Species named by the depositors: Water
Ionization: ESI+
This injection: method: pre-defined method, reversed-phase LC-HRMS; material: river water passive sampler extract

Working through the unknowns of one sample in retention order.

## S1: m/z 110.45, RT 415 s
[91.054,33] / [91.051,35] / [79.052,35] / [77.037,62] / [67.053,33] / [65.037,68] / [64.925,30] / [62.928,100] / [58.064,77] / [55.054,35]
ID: No confident formula. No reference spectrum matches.

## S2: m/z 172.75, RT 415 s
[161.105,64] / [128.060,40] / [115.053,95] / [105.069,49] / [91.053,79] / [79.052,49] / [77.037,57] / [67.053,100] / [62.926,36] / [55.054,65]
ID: No confident formula. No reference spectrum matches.

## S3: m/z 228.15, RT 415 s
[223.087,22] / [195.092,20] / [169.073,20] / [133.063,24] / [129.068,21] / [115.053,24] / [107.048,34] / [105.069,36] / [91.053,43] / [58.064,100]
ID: No confident formula. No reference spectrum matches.

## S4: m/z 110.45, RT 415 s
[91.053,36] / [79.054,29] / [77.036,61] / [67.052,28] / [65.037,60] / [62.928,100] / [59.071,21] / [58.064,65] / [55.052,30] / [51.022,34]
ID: No confident formula. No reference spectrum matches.

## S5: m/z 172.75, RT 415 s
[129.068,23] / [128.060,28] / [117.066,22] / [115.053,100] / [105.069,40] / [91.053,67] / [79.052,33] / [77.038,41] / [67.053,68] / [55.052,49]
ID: No confident formula. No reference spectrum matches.

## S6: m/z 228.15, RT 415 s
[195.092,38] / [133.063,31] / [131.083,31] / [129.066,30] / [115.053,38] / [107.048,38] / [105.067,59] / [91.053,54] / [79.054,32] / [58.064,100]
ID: No confident formula. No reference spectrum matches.

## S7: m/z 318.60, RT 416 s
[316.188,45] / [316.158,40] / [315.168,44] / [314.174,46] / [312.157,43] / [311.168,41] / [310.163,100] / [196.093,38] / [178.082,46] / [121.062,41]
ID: Likely inorganic or metal-containing ion. A better scan would help confirm this. (p = 0.78)

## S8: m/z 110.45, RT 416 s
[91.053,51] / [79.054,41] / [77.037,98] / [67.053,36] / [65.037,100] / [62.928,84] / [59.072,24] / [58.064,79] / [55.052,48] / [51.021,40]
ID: No confident formula. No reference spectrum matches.

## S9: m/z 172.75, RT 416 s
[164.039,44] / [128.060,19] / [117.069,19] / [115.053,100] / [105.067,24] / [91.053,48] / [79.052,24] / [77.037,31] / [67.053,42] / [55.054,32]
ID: No confident formula. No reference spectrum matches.

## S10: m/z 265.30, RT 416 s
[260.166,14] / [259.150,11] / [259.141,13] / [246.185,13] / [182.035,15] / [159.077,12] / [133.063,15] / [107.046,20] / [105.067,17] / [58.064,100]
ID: No confident formula. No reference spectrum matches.

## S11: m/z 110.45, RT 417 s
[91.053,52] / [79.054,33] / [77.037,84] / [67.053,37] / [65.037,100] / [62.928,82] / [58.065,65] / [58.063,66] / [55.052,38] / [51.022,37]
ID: No confident formula. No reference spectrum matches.

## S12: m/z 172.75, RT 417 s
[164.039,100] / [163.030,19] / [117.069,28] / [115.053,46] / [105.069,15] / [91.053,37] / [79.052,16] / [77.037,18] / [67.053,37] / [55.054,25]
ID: No confident formula. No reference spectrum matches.

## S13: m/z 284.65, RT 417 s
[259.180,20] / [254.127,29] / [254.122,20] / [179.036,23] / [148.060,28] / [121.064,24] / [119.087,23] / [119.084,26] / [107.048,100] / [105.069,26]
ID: No confident formula. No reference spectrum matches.

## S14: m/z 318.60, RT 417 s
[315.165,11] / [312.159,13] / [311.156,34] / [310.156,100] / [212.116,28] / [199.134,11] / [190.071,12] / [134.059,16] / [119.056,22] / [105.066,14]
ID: Likely inorganic or metal-containing ion. A better scan would help confirm this. (p = 0.78)

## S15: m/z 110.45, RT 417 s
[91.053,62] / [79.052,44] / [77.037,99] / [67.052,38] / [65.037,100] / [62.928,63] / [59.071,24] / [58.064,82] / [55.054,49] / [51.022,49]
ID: No confident formula. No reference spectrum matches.
